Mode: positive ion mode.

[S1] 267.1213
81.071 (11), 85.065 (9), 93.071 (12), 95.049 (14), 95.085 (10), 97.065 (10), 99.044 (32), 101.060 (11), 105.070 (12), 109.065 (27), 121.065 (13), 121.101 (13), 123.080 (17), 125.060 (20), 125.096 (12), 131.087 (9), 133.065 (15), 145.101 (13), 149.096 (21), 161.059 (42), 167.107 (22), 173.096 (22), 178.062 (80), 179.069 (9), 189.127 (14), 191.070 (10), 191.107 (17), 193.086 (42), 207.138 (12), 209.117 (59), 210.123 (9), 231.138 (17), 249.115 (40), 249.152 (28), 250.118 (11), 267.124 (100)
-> Mass differences fit C6H10O5 to 105.070. By mass alone: 145.101 C11H13+, 121.101 C9H13+, 105.070 C8H9+, 95.085 C7H11+, 93.071 C7H9+, 85.065 C5H9O+, 81.071 C6H9+. Ranked ion formulas (unconfirmed): C14H19O5+ (84% of fragment height). It comes off at 1.9 min.

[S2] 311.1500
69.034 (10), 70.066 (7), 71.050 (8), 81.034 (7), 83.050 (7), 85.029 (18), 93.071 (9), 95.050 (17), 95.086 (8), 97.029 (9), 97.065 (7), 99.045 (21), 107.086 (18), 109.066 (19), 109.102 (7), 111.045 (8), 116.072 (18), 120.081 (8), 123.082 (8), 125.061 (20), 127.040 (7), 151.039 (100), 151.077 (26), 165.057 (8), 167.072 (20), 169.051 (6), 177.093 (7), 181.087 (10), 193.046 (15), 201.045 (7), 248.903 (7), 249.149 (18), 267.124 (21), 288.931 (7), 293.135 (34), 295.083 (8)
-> By mass alone: 127.040 C6H7O3+, 120.081 C8H10N+, 116.072 C5H10NO2+, 109.102 C8H13+, 109.066 C7H9O+, 107.086 C8H11+, 99.045 C5H7O2+, 97.065 C6H9O+, 97.029 C5H5O2+, 95.086 C7H11+, 95.050 C6H7O+, 93.071 C7H9+, 85.029 C4H5O2+, 83.050 C5H7O+, 71.050 C4H7O+, 70.066 C4H8N+, 69.034 C4H5O+. It comes off at 1.8 min.

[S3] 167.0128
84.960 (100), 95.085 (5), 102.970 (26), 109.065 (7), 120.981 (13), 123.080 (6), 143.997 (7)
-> Likely inorganic or metal-containing ion. (p = 0.80). It comes off at 1.9 min.

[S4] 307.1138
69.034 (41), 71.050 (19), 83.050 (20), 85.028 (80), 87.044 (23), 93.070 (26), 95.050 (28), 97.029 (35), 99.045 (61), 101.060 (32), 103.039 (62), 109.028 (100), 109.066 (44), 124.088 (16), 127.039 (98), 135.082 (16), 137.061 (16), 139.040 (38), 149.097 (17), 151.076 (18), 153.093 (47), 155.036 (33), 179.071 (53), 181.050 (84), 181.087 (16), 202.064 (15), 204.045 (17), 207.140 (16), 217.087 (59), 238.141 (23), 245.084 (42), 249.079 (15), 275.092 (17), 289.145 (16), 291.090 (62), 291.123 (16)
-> By mass alone: 103.039 C4H7O3+, 101.060 C5H9O2+, 99.045 C5H7O2+, 97.029 C5H5O2+, 95.050 C6H7O+, 93.070 C7H9+, 87.044 C4H7O2+, 85.028 C4H5O2+, 83.050 C5H7O+, 71.050 C4H7O+, 69.034 C4H5O+. It comes off at 1.9 min.

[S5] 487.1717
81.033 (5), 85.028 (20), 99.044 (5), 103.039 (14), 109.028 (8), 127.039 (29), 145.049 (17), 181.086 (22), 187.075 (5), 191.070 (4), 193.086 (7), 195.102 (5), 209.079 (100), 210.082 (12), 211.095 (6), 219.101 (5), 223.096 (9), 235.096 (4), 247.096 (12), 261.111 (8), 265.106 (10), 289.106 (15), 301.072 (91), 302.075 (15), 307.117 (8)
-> By mass alone: 103.039 C4H7O3+, 85.028 C4H5O2+. It comes off at 1.9 min.

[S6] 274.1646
87.044 (22) <C4H7O2+>, 95.049 (12) <C6H7O+>, 97.065 (17) <C6H9O+>, 99.044 (25) <C5H7O2+>, 101.060 (9) <C5H9O2+>, 109.065 (11) <C7H9O+>, 111.080 (18) <C7H11O+>, 112.076 (13) <C6H10NO+>, 114.055 (86) <C5H8NO2+>, 123.080 (11), 125.061 (8), 127.077 (8), 139.077 (12), 142.050 (63) <C6H8NO3+>, 153.091 (11) <C9H13O2+>, 159.093 (8), 160.060 (100) <C6H10NO4+>, 161.064 (10), 179.109 (9), 181.086 (13) <C10H13O3+ (C3H11NO2 lost)>, 195.102 (10) <C11H15O3+ (C2H9NO2 lost)>, 199.100 (9), 202.089 (8), 205.122 (20), 211.136 (10), 221.117 (16) <C13H17O3+ (2 H2O + NH3 lost)>, 223.097 (16), 223.132 (40), 226.052 (9), 239.127 (17) <C13H19O4+ (H2O + NH3 lost)>, 241.107 (16), 241.143 (35), 256.190 (14), 259.121 (9), 259.153 (13), 274.168 (22)
-> C13H24NO5+; most likely C13H23NO5 as [M+H]+. No structure assigned. Class: Carboxylic acids and derivatives. (p = 0.82). It comes off at 1.9 min.

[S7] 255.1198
71.050 (11) <C4H7O+>, 81.070 (14) <C6H9+>, 87.044 (19) <C4H7O2+>, 93.071 (11) <C7H9+>, 95.049 (15) <C6H7O+>, 95.085 (12) <C7H11+>, 97.065 (14) <C6H9O+>, 99.044 (29) <C5H7O2+>, 101.061 (10) <C5H9O2+>, 107.085 (15) <C8H11+>, 109.065 (22) <C7H9O+>, 111.080 (24) <C7H11O+>, 121.102 (12), 123.080 (18), 125.060 (29) <C7H9O2+>, 125.098 (10), 127.077 (11), 135.081 (14) <C9H11O+>, 139.076 (12) <C8H11O2+>, 149.098 (12), 151.077 (10), 153.091 (19) <C9H13O2+>, 169.078 (12), 177.092 (13) <C11H13O2+ (H7NaO3 lost)>, 179.109 (11), 183.912 (12), 195.104 (10), 209.120 (14), 213.923 (65), 219.101 (18), 221.082 (13), 221.120 (13), 231.934 (19), 236.942 (10), 237.111 (20) <C11H18NaO4+ (H2O lost)>, 255.118 (100) <C11H20NaO5+ (precursor)>
-> Best ion formula, uncertain: C11H20NaO5+. The call may need more than this one scan. (p = 0.66). It comes off at 2.0 min.

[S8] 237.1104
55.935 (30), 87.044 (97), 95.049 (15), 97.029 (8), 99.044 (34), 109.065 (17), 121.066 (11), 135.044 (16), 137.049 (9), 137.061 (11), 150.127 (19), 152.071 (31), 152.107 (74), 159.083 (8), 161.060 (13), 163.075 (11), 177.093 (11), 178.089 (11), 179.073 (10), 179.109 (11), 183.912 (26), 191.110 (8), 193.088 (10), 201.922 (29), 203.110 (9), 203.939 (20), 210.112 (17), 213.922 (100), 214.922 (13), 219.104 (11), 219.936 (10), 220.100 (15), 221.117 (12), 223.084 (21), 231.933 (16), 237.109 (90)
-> By mass alone: 97.029 C5H5O2+, 87.044 C4H7O2+. It comes off at 1.9 min.

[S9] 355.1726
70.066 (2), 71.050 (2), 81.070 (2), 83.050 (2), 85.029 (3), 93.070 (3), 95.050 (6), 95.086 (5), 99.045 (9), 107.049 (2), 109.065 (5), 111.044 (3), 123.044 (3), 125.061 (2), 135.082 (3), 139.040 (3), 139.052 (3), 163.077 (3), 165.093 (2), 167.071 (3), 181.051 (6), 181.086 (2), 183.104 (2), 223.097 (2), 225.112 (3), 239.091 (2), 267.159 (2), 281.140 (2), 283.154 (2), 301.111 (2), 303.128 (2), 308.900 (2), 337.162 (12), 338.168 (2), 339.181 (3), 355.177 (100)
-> Mass differences fit H2O to 337.162. By mass alone: 99.045 C5H7O2+, 95.086 C7H11+, 95.050 C6H7O+, 93.070 C7H9+, 85.029 C4H5O2+, 83.050 C5H7O+, 81.070 C6H9+, 71.050 C4H7O+, 70.066 C4H8N+. Often a marker: 70.066 (proline immonium); isomers are possible. It comes off at 2.0 min.

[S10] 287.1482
107.049 (32) <C7H7O+>, 135.080 (16) <C9H11O+>, 163.075 (51), 164.078 (6), 167.070 (100) <C9H11O3+>, 168.073 (12), 193.086 (6) <C11H13O3+ (C3H10O3 lost)>, 195.102 (38) <C11H15O3+ (C3H8O3 lost)>, 196.105 (6), 211.096 (7) <C11H15O4+ (C3H8O2 lost)>, 213.112 (34) <C11H17O4+ (C3H6O2 lost)>, 214.116 (6), 253.106 (6) <C13H17O5+ (CH6O lost)>
-> C14H23O6+; most likely C14H22O6 as [M+H]+. No structure assigned. (p = 0.86). It comes off at 1.9 min.
Ranked candidates for C14H22O6 [M+H]+: COc1cc(CCCO)cc(OC)c1OC(CO)CO: 14%; not listed: 86%

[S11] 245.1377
81.070 (66) <C6H9+>, 83.050 (19) <C5H7O+>, 93.070 (26) <C7H9+>, 95.049 (44) <C6H7O+>, 95.085 (24) <C7H11+>, 98.060 (36), 99.044 (82) <C5H7O2+>, 101.061 (46) <C5H9O2+>, 107.085 (26) <C8H11+>, 109.065 (33) <C7H9O+>, 111.080 (28) <C7H11O+>, 116.071 (74), 121.065 (42) <C8H9O+>, 123.080 (26), 125.060 (100) <C7H9O2+>, 133.101 (22) <C10H13+>, 135.081 (24) <C9H11O+>, 139.076 (35) <C8H11O2+>, 149.098 (25), 151.077 (18), 151.112 (44) <C10H15O+ (C2H6O4 lost)>, 153.091 (64) <C9H13O2+ (C3H8O3 lost)>, 163.112 (38) <C11H15O+ (CH6O4 lost)>, 167.070 (25) <C9H11O3+ (C3H10O2 lost)>, 167.106 (78) <C10H15O2+ (C2H6O3 lost)>, 169.086 (30) <C9H13O3+ (C3H8O2 lost)>, 169.122 (33) <C10H17O2+ (C2H4O3 lost)>, 179.107 (27) <C11H15O2+ (CH6O3 lost)>, 181.125 (18), 185.081 (30) <C9H13O4+ (C3H8O lost)>, 186.149 (41), 191.109 (34), 193.125 (20), 197.117 (28) <C11H17O3+ (CH4O2 lost)>, 209.117 (78) <C12H17O3+ (2 H2O lost)>, 211.132 (68)
-> Best ion formula, uncertain: C12H21O5+. (p = 0.79). It comes off at 1.9 min.

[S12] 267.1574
81.070 (9) <C6H9+>, 93.071 (7) <C7H9+>, 95.049 (10) <C6H7O+>, 95.085 (11) <C7H11+>, 97.064 (9) <C6H9O+>, 99.044 (24) <C5H7O2+>, 101.060 (11) <C5H9O2+>, 107.085 (10) <C8H11+>, 109.065 (15) <C7H9O+>, 111.080 (10) <C7H11O+>, 121.101 (11) <C9H13+>, 123.080 (17), 125.060 (18) <C7H9O2+>, 131.086 (8) <C10H11+>, 135.082 (7), 137.059 (9) <C8H9O2+>, 139.076 (8) <C8H11O2+>, 141.093 (7), 145.101 (8) <C11H13+>, 149.096 (14) <C10H13O+>, 151.075 (8) <C9H11O2+>, 159.080 (8), 167.106 (15) <C10H15O2+>, 173.096 (8) <C12H13O+ (C3H10O3 lost)>, 178.062 (8) <C10H10O3+•>, 189.130 (16), 191.106 (16) <C12H15O2+ (C3H8O2 lost)>, 207.138 (9) <C13H19O2+ (C2H4O2 lost)>, 209.117 (52) <C12H17O3+ (C3H6O lost)>, 231.137 (13) <C15H19O2+ (2 H2O lost)>, 239.043 (7), 249.115 (48), 249.151 (29), 250.115 (12), 251.130 (7), 267.160 (100) <C15H23O4+ (precursor)>
-> Best ion formula, uncertain: C15H23O4+. This scan alone may not settle the call. (p = 0.85). It comes off at 1.9 min.

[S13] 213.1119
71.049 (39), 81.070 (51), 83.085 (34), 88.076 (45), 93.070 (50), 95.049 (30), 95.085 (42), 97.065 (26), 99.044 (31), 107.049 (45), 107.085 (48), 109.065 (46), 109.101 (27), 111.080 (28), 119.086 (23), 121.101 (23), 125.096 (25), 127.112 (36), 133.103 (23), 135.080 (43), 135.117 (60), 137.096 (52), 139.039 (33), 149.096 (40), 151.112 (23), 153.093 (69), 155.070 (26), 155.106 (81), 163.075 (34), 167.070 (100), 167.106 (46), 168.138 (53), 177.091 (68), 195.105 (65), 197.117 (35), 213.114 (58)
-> Mass differences fit 2 H2O to 177.091, CH2O2 to 167.106, C2H6O to 167.070, C5H8O4 to 81.070. By mass alone: 135.117 C10H15+, 121.101 C9H13+, 119.086 C9H11+, 109.101 C8H13+, 107.085 C8H11+, 95.085 C7H11+, 93.070 C7H9+, 88.076 C4H10NO+, 83.085 C6H11+, 81.070 C6H9+. It comes off at 2.0 min.

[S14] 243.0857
71.049 (14) <C4H7O+>, 81.070 (14) <C6H9+>, 95.049 (54) <C6H7O+>, 95.085 (13) <C7H11+>, 98.975 (11), 99.044 (42) <C5H7O2+>, 101.060 (25) <C5H9O2+>, 107.085 (23) <C8H11+>, 109.065 (28) <C7H9O+>, 109.101 (11) <C8H13+>, 119.085 (15) <C9H11+>, 121.101 (14) <C9H13+>, 123.044 (13) <C7H7O2+>, 123.080 (38), 125.096 (29), 137.060 (18) <C8H9O2+>, 140.047 (61) <C7H8O3+•>, 141.091 (11) <C8H13O2+>, 143.107 (18) <C8H15O2+ (C3O4 lost)>, 149.096 (55), 151.075 (12) <C9H11O2+ (C2H4O4 lost)>, 153.091 (20) <C9H13O2+ (C2H2O4 lost)>, 155.070 (100) <C8H11O3+ (C3H4O3 lost)>, 158.996 (16), 165.055 (20) <C9H9O3+ (C2H6O3 lost)>, 167.070 (18) <C9H11O3+ (C2H4O3 lost)>, 167.107 (19), 179.070 (13) <C10H11O3+ (CH2O2 + H2O lost)>, 181.049 (68) <C9H9O4+ (C2H6O2 lost)>, 193.049 (29) <C10H9O4+ (CH6O2 lost)>, 195.065 (14) <C10H11O4+ (CH4O2 lost)>, 207.065 (27) <C11H11O4+ (2 H2O lost)>, 207.138 (58), 225.075 (17) <C11H13O5+ (H2O lost)>, 225.148 (11), 243.086 (12) <C11H15O6+ (precursor)>
-> Tentatively 2,3-dihydroxy-1-(4-hydroxy-3,5-dimethoxyphenyl)propan-1-one, COc1cc(C(=O)C(O)CO)cc(OC)c1O (C11H14O6, [M+H]+). (p = 0.57). It comes off at 1.9 min.
Ranked candidates for C11H14O6 [M+H]+: 2,3-dihydroxy-1-(4-hydroxy-3,5-dimethoxyphenyl)propan-1-one, COc1cc(C(=O)C(O)CO)cc(OC)c1O: 57%; methyl 2-hydroxy-2-(4-hydroxy-3,5-dimethoxyphenyl)acetate, COC(=O)C(O)c1cc(OC)c(O)c(OC)c1: 3%; not listed: 40%

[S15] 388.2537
89.060 (100) <C4H9O2+ (*CCOCCO)>, 90.063 (5), 133.065 (5) <C9H9O+>, 133.086 (64) <C6H13O3+ (*CCOCCOCCO)>, 134.089 (4), 137.096 (5) <C9H13O+>, 177.112 (19) <C8H17O4+ (*CCOCCOCCOCCO)>, 371.227 (23) <C16H35O9+ (NH3 lost)>, 372.231 (5)
-> [M+NH4]+ of C16H34O9, probably Octaethylene glycol, OCCOCCOCCOCCOCCOCCOCCOCCO. Class: Organooxygen compounds. (p = 0.89). It comes off at 2.0 min.
Ranked candidates for C16H34O9 [M+NH4]+: Octaethylene glycol, OCCOCCOCCOCCOCCOCCOCCOCCO: 89%; not listed: 11%

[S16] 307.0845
65.039 (3) <C5H5+>, 85.028 (2) <C4H5O2+>, 93.033 (5) <C6H5O+>, 103.039 (3) <C4H7O3+>, 108.044 (2) <C6H6NO+>, 120.044 (7) <C7H6NO+ (*c1ccc(NC=O)cc1)>, 122.071 (3) <C6H8N3+ (*Nc1nc(C)cc(C)n1)>, 123.079 (10), 124.087 (35) <C6H10N3+ (*Nc1nc(C)cc(C)n1)>, 125.090 (2), 127.039 (3) <C6H7O3+>, 136.039 (11) <C7H6NO2+>, 138.055 (4) <C7H8NO2+>, 148.050 (8) <C7H6N3O+>, 155.034 (3), 184.006 (23) <C7H6NO3S+ (*S(=O)(=O)c1ccc(NC=O)cc1)>, 185.010 (2), 204.044 (38) <C6H10N3O3S+>, 205.046 (3), 241.108 (14) <C13H13N4O+ (H2O2S lost)>, 242.111 (3), 307.084 (100) <C13H15N4O3S+ (precursor)>
-> [M+H]+ of C13H14N4O3S, probably Cc1cc(C)nc(NS(=O)(=O)c2ccc(NC=O)cc2)n1. Class: Benzene and substituted derivatives. (p = 0.73). It comes off at 1.9 min.
Ranked candidates for C13H14N4O3S [M+H]+: Cc1cc(C)nc(NS(=O)(=O)c2ccc(NC=O)cc2)n1: 73%; not listed: 27%

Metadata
Species: Homo sapiens
Acquired on: Q Exactive
Preparation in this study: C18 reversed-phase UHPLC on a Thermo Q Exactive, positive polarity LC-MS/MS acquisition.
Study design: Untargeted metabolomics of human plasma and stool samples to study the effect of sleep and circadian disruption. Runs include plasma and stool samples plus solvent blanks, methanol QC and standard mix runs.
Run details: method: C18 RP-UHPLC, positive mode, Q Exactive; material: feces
Dataset: ONR HumanStudy
Tags: Sleep
